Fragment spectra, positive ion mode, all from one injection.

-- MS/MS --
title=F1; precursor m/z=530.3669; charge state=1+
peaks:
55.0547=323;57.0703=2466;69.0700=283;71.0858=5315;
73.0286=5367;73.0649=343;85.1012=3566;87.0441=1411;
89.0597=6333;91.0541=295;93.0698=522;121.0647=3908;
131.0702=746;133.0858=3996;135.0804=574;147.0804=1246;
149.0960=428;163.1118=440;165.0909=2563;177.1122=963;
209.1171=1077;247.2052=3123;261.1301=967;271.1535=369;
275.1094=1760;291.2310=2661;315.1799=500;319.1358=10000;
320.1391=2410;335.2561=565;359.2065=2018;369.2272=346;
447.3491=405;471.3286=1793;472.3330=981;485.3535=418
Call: Likely formula C28H48O8 ([M+NH4]+, ion C28H52NO8+). Elutes at 7.3 min.
Fragment ions: 57.0703 = C4H9+ | 71.0858 = C5H11+ | 73.0286 = C3H5O2+ | 85.1012 = C6H13+ | 87.0441 = C4H7O2+ | 93.0698 = C7H9+ | 121.0647 = C8H9O+ | 131.0702 = C6H11O3+ | 135.0804 = C9H11O+ | 147.0804 = C10H11O+ | 149.0960 = C10H13O+ | 163.1118 = C11H15O+ | 165.0909 = C10H13O2+ | 209.1171 = C12H17O3+ | 247.2052 = C17H27O+ | 291.2310 = C19H31O2+ | 315.1799 = C16H27O6+ | 359.2065 = C18H31O7+

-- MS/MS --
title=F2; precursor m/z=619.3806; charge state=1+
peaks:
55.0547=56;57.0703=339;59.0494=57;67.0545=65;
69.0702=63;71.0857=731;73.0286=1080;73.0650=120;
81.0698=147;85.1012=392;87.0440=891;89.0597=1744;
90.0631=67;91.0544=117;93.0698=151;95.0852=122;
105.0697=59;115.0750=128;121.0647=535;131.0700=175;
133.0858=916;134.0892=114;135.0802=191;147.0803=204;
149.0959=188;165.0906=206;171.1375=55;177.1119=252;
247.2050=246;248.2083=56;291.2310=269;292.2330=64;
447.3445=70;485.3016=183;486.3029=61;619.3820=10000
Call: By mass alone: 121.0647 C8H9O+, 95.0852 C7H11+, 93.0698 C7H9+, 91.0544 C7H7+, 89.0597 C4H9O2+, 87.0440 C4H7O2+, 85.1012 C6H13+, 81.0698 C6H9+, 73.0650 C4H9O+, 73.0286 C3H5O2+, 71.0857 C5H11+, 57.0703 C4H9+. Ranked ion formulas (unconfirmed): C33H56NaO9+ (100% of fragment height). Elutes at 7.3 min.

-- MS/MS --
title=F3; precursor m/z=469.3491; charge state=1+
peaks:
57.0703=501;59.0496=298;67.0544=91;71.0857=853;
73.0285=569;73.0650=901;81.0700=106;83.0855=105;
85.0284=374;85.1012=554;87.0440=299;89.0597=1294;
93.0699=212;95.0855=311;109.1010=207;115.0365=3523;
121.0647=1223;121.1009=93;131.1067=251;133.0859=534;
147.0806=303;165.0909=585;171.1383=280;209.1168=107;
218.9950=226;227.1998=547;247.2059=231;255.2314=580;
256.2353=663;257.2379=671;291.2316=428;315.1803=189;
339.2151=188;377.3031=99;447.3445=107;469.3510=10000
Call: By mass alone: 171.1383 C10H19O2+, 131.1067 C7H15O2+, 121.0647 C8H9O+, 109.1010 C8H13+, 95.0855 C7H11+, 93.0699 C7H9+, 89.0597 C4H9O2+, 87.0440 C4H7O2+, 85.1012 C6H13+, 85.0284 C4H5O2+, 73.0650 C4H9O+, 73.0285 C3H5O2+, 71.0857 C5H11+, 59.0496 C3H7O+, 57.0703 C4H9+. Elutes at 7.3 min.

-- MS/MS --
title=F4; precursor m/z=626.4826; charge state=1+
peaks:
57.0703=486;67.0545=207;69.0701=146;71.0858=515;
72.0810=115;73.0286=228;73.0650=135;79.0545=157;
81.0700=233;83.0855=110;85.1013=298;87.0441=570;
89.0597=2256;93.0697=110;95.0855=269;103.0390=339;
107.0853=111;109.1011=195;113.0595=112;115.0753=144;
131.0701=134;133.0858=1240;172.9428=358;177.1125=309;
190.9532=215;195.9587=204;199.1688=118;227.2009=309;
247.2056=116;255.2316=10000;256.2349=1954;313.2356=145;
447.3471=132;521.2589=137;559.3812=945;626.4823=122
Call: Tentative composition C32H68NO10+. This spectrum alone may not be enough to confirm it. Elutes at 7.3 min.
Fragment ions: 57.0703 = C4H9+ | 71.0858 = C5H11+ | 87.0441 = C4H7O2+ | 89.0597 = C4H9O2+ | 255.2316 = C16H31O2+ | 626.4823 = C32H68NO10+ (precursor)

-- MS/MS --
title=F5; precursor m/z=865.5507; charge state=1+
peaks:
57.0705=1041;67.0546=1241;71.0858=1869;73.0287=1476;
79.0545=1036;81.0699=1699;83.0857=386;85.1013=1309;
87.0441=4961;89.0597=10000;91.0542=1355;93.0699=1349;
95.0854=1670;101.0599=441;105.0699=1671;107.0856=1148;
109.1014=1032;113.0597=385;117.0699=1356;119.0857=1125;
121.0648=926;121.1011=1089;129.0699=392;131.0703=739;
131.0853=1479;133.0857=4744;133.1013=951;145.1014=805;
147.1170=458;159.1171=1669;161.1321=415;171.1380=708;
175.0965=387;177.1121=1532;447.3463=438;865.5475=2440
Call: Likely formula C42H82O16 ([M+Na]+, ion C42H82NaO16+). Another ion of the same compound would help confirm this. Elutes at 7.3 min.
Fragment ions: 57.0705 = C4H9+ | 67.0546 = C5H7+ | 71.0858 = C5H11+ | 73.0287 = C3H5O2+ | 79.0545 = C6H7+ | 81.0699 = C6H9+ | 85.1013 = C6H13+ | 87.0441 = C4H7O2+ | 89.0597 = C4H9O2+ | 91.0542 = C7H7+ | 93.0699 = C7H9+ | 95.0854 = C7H11+ | 101.0599 = C5H9O2+ | 105.0699 = C8H9+ | 107.0856 = C8H11+ | 109.1014 = C8H13+ | 117.0699 = C9H9+ | 119.0857 = C9H11+ | 121.0648 = C8H9O+ | 121.1011 = C9H13+ | 131.0703 = C6H11O3+ | 131.0853 = C10H11+ | 145.1014 = C11H13+ | 147.1170 = C11H15+ | 159.1171 = C12H15+ | 161.1321 = C12H17+ | 171.1380 = C10H19O2+ | 177.1121 = C8H17O4+ | 865.5475 = C42H82NaO16+ (precursor)

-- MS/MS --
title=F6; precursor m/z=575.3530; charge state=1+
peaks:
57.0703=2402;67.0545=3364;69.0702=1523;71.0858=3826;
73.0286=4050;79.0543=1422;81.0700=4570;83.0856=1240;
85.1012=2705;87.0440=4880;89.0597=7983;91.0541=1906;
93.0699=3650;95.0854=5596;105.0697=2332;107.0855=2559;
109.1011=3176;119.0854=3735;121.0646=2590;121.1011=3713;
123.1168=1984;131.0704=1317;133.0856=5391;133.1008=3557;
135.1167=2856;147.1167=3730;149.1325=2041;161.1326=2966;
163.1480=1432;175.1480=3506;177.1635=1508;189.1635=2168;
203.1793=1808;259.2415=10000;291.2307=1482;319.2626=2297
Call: By mass alone: 163.1480 C12H19+, 161.1326 C12H17+, 149.1325 C11H17+, 147.1167 C11H15+, 135.1167 C10H15+, 131.0704 C6H11O3+, 123.1168 C9H15+, 121.1011 C9H13+, 119.0854 C9H11+, 109.1011 C8H13+, 107.0855 C8H11+, 105.0697 C8H9+, 95.0854 C7H11+, 93.0699 C7H9+, 91.0541 C7H7+, 89.0597 C4H9O2+, 87.0440 C4H7O2+, 85.1012 C6H13+, 83.0856 C6H11+, 81.0700 C6H9+, 79.0543 C6H7+, 73.0286 C3H5O2+, 71.0858 C5H11+, 69.0702 C5H9+, 67.0545 C5H7+, 57.0703 C4H9+. Ranked ion formulas (unconfirmed): C28H51N2O10+ (100% of fragment height). Elutes at 7.3 min.

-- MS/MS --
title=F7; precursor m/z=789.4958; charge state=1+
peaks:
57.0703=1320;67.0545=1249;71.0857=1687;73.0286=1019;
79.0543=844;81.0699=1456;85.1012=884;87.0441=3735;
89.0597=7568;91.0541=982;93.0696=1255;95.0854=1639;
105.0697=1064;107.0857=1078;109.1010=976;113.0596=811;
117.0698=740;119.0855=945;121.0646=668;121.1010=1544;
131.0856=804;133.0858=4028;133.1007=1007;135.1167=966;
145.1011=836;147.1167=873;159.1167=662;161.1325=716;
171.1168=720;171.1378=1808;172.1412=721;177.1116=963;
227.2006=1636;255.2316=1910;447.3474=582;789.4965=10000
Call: Likely formula C39H74O14 ([M+Na]+, ion C39H74NaO14+). Another ion of the same compound would help confirm this. Elutes at 7.4 min.
Fragment ions: 57.0703 = C4H9+ | 67.0545 = C5H7+ | 71.0857 = C5H11+ | 73.0286 = C3H5O2+ | 79.0543 = C6H7+ | 81.0699 = C6H9+ | 85.1012 = C6H13+ | 87.0441 = C4H7O2+ | 89.0597 = C4H9O2+ | 91.0541 = C7H7+ | 93.0696 = C7H9+ | 95.0854 = C7H11+ | 105.0697 = C8H9+ | 107.0857 = C8H11+ | 109.1010 = C8H13+ | 113.0596 = C6H9O2+ | 117.0698 = C9H9+ | 119.0855 = C9H11+ | 121.0646 = C8H9O+ | 121.1010 = C9H13+ | 131.0856 = C10H11+ | 135.1167 = C10H15+ | 145.1011 = C11H13+ | 147.1167 = C11H15+ | 159.1167 = C12H15+ | 161.1325 = C12H17+ | 171.1168 = C13H15+ | 171.1378 = C10H19O2+ | 177.1116 = C8H17O4+ | 227.2006 = C14H27O2+ | 255.2316 = C16H31O2+ | 789.4965 = C39H74NaO14+ (precursor)

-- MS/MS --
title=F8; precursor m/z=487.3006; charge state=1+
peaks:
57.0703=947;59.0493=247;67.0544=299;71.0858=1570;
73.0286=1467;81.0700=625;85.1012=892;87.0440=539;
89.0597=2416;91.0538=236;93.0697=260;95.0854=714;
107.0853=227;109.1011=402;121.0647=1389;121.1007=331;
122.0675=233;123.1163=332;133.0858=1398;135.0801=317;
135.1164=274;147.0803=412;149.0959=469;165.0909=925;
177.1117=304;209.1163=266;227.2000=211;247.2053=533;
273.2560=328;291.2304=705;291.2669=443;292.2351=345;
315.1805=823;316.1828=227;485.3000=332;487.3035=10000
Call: By mass alone: 135.1164 C10H15+, 123.1163 C9H15+, 121.1007 C9H13+, 121.0647 C8H9O+, 109.1011 C8H13+, 107.0853 C8H11+, 95.0854 C7H11+, 93.0697 C7H9+, 91.0538 C7H7+, 89.0597 C4H9O2+, 87.0440 C4H7O2+, 85.1012 C6H13+, 81.0700 C6H9+, 73.0286 C3H5O2+, 71.0858 C5H11+, 67.0544 C5H7+, 59.0493 C3H7O+, 57.0703 C4H9+. Ranked ion formulas (unconfirmed): C24H43N2O8+ (100% of fragment height). Elutes at 7.4 min.

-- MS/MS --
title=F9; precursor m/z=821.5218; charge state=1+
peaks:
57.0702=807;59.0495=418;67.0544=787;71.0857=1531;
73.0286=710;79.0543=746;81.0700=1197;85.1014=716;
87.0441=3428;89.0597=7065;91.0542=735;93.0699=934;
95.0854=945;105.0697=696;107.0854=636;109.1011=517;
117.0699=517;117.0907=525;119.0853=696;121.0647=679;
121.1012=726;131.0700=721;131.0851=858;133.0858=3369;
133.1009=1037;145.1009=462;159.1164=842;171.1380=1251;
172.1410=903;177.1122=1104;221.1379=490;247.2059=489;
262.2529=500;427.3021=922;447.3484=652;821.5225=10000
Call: Tentatively CCCCCCCC(=O)OCCOCCOCCOCCOCCOCCOCCOCCOCCOCCOCCOCCOC(=O)CCCCCCC or a related isomer (C40H78O15, [M+Na]+). Another ion of the same compound would help confirm this. Elutes at 7.4 min.
Fragment ions: 57.0702 = C4H9+ | 59.0495 = C3H7O+ | 67.0544 = C5H7+ | 71.0857 = C5H11+ | 73.0286 = C3H5O2+ | 79.0543 = C6H7+ | 81.0700 = C6H9+ | 85.1014 = C6H13+ | 87.0441 = C4H7O2+ | 89.0597 = C4H9O2+ | 91.0542 = C7H7+ | 93.0699 = C7H9+ | 95.0854 = C7H11+ | 105.0697 = C8H9+ | 107.0854 = C8H11+ | 109.1011 = C8H13+ | 117.0699 = C9H9+ | 117.0907 = C6H13O2+ | 119.0853 = C9H11+ | 121.0647 = C8H9O+ | 121.1012 = C9H13+ | 131.0700 = C6H11O3+ | 131.0851 = C10H11+ | 145.1009 = C11H13+ | 159.1164 = C12H15+ | 171.1380 = C10H19O2+ | 177.1122 = C8H17O4+ | 221.1379 = C10H21O5+ | 247.2059 = C17H27O+ | 427.3021 = C22H44NaO6+ | 447.3484 = C28H47O4+ | 821.5225 = C40H78NaO15+ (precursor)

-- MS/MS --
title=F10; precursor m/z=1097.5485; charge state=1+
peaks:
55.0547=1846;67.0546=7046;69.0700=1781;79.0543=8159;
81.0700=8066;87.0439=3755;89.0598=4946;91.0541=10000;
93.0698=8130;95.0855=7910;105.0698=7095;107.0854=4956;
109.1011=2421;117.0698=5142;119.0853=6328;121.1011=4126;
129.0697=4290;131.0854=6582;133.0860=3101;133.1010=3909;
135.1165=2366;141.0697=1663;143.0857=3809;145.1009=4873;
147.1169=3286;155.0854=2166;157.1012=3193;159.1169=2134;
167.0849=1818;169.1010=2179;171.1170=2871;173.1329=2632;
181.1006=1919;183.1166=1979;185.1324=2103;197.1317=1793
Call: By mass alone: 173.1329 C13H17+, 171.1170 C13H15+, 169.1010 C13H13+, 159.1169 C12H15+, 157.1012 C12H13+, 155.0854 C12H11+, 147.1169 C11H15+, 145.1009 C11H13+, 143.0857 C11H11+, 141.0697 C11H9+, 135.1165 C10H15+, 131.0854 C10H11+, 129.0697 C10H9+, 121.1011 C9H13+, 119.0853 C9H11+, 117.0698 C9H9+, 109.1011 C8H13+, 107.0854 C8H11+, 105.0698 C8H9+, 95.0855 C7H11+, 93.0698 C7H9+, 91.0541 C7H7+, 89.0598 C4H9O2+, 87.0439 C4H7O2+, 81.0700 C6H9+, 79.0543 C6H7+, 69.0700 C5H9+, 67.0546 C5H7+, 55.0547 C4H7+. Elutes at 7.4 min.

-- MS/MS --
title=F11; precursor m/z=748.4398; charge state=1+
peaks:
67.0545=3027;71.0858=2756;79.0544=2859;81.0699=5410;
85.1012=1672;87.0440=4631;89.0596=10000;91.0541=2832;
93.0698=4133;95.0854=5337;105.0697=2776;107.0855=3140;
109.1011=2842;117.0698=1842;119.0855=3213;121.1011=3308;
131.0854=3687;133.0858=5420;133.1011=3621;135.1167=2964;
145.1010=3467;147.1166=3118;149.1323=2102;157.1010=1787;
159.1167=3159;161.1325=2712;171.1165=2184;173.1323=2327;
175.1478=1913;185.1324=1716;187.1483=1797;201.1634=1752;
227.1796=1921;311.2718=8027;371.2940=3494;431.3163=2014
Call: By mass alone: 173.1323 C13H17+, 171.1165 C13H15+, 161.1325 C12H17+, 159.1167 C12H15+, 157.1010 C12H13+, 149.1323 C11H17+, 147.1166 C11H15+, 145.1010 C11H13+, 135.1167 C10H15+, 131.0854 C10H11+, 121.1011 C9H13+, 119.0855 C9H11+, 117.0698 C9H9+, 109.1011 C8H13+, 107.0855 C8H11+, 105.0697 C8H9+, 95.0854 C7H11+, 93.0698 C7H9+, 91.0541 C7H7+, 89.0596 C4H9O2+, 87.0440 C4H7O2+, 85.1012 C6H13+, 81.0699 C6H9+, 79.0544 C6H7+, 71.0858 C5H11+, 67.0545 C5H7+. Ranked ion formulas (unconfirmed): C37H67NO12P+ (100% of fragment height); C44H62NO9+ (100% of fragment height). Elutes at 7.4 min.

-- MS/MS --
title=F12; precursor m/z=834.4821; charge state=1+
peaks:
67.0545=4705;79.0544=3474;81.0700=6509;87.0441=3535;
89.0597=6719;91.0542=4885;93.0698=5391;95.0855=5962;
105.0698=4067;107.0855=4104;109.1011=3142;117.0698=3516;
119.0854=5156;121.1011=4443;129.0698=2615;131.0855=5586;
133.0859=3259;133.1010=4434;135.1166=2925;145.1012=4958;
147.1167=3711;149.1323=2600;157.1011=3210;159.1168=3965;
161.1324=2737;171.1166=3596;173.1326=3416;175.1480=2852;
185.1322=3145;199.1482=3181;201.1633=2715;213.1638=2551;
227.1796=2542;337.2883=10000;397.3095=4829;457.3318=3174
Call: By mass alone: 173.1326 C13H17+, 171.1166 C13H15+, 161.1324 C12H17+, 159.1168 C12H15+, 157.1011 C12H13+, 149.1323 C11H17+, 147.1167 C11H15+, 145.1012 C11H13+, 135.1166 C10H15+, 131.0855 C10H11+, 129.0698 C10H9+, 121.1011 C9H13+, 119.0854 C9H11+, 117.0698 C9H9+, 109.1011 C8H13+, 107.0855 C8H11+, 105.0698 C8H9+, 95.0855 C7H11+, 93.0698 C7H9+, 91.0542 C7H7+, 89.0597 C4H9O2+, 87.0441 C4H7O2+, 81.0700 C6H9+, 79.0544 C6H7+, 67.0545 C5H7+. Elutes at 7.4 min.

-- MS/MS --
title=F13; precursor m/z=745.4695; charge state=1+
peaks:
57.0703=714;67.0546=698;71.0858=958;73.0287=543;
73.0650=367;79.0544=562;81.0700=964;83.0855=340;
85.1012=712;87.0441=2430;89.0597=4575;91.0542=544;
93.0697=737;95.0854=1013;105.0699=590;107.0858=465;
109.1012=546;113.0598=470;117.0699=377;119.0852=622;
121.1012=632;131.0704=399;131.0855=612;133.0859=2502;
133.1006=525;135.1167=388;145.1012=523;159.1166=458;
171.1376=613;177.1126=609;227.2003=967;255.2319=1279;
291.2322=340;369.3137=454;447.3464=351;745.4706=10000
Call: Likely formula C37H70O13 ([M+Na]+, ion C37H70NaO13+). Another ion of the same compound would help confirm this. Elutes at 7.4 min.
Fragment ions: 57.0703 = C4H9+ | 67.0546 = C5H7+ | 71.0858 = C5H11+ | 73.0287 = C3H5O2+ | 73.0650 = C4H9O+ | 79.0544 = C6H7+ | 81.0700 = C6H9+ | 83.0855 = C6H11+ | 85.1012 = C6H13+ | 87.0441 = C4H7O2+ | 89.0597 = C4H9O2+ | 91.0542 = C7H7+ | 93.0697 = C7H9+ | 95.0854 = C7H11+ | 105.0699 = C8H9+ | 107.0858 = C8H11+ | 109.1012 = C8H13+ | 113.0598 = C6H9O2+ | 117.0699 = C9H9+ | 119.0852 = C9H11+ | 121.1012 = C9H13+ | 131.0704 = C6H11O3+ | 131.0855 = C10H11+ | 135.1167 = C10H15+ | 145.1012 = C11H13+ | 159.1166 = C12H15+ | 171.1376 = C10H19O2+ | 177.1126 = C8H17O4+ | 227.2003 = C14H27O2+ | 255.2319 = C16H31O2+ | 291.2322 = C19H31O2+ | 447.3464 = C26H48NaO4+ | 745.4706 = C37H70NaO13+ (precursor)

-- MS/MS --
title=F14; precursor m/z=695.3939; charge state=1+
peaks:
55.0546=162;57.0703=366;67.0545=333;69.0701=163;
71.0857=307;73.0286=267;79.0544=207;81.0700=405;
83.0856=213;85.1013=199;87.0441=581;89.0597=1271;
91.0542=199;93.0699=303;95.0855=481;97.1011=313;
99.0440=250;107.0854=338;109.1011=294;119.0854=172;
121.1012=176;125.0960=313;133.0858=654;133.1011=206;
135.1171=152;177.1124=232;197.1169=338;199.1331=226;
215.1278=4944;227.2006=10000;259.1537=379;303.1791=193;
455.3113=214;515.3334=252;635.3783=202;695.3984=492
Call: By mass alone: 89.0597 C4H9O2+, 87.0441 C4H7O2+. Ranked ion formulas (unconfirmed): C44H55O7+ (100% of fragment height). Elutes at 7.4 min.

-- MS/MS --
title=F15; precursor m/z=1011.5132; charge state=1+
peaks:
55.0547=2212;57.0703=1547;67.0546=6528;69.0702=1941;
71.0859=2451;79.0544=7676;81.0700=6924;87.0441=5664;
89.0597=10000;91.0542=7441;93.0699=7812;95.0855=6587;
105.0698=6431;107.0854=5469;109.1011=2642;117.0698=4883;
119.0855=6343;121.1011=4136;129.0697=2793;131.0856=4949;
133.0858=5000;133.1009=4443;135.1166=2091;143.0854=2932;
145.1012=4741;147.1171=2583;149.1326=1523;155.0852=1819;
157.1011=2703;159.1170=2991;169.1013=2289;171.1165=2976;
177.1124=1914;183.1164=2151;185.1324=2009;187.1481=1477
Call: Likely formula C49H80O20 ([M+Na]+, ion C49H80NaO20+). Another ion of the same compound would help confirm this. Elutes at 7.4 min.
Fragment ions: 55.0547 = C4H7+ | 57.0703 = C4H9+ | 67.0546 = C5H7+ | 69.0702 = C5H9+ | 71.0859 = C5H11+ | 79.0544 = C6H7+ | 81.0700 = C6H9+ | 87.0441 = C4H7O2+ | 89.0597 = C4H9O2+ | 91.0542 = C7H7+ | 93.0699 = C7H9+ | 95.0855 = C7H11+ | 105.0698 = C8H9+ | 107.0854 = C8H11+ | 109.1011 = C8H13+ | 117.0698 = C9H9+ | 119.0855 = C9H11+ | 121.1011 = C9H13+ | 129.0697 = C10H9+ | 131.0856 = C10H11+ | 135.1166 = C10H15+ | 143.0854 = C11H11+ | 145.1012 = C11H13+ | 147.1171 = C11H15+ | 149.1326 = C11H17+ | 155.0852 = C12H11+ | 157.1011 = C12H13+ | 159.1170 = C12H15+ | 169.1013 = C13H13+ | 171.1165 = C13H15+ | 177.1124 = C8H17O4+ | 183.1164 = C14H15+ | 185.1324 = C14H17+ | 187.1481 = C14H19+

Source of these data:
Species: Homo sapiens
Instrument: Q Exactive
Study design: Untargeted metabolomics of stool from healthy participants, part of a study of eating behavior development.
Material: stool
Extract: ethanol-water (9:1)
Clinical group: healthy
Method: C18 RP-UHPLC, Q Exactive, positive mode
Study: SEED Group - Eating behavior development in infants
Tags: Metabolomics
Repository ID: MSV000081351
